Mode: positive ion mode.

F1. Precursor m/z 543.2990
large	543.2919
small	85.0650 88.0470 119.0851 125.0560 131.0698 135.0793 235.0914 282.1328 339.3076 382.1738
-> Best ion formula, uncertain: C29H44NaO8+. This ion alone may not settle the call. Observed at 516 s.

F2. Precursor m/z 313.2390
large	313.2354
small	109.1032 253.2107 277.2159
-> Ion C18H33O4+, likely [M+H]+ of C18H32O4; structure open. Observed at 518 s.

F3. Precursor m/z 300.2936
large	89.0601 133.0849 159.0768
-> Best ion formula, uncertain: C18H38NO2+. Observed at 519 s.

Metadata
MS platform: 6560 Q-TOF LC/MS
Study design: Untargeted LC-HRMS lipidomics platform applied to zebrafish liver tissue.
Run details: run type: pooled QC
Dataset: Lipidomics of zebrafish liver tissues
Repository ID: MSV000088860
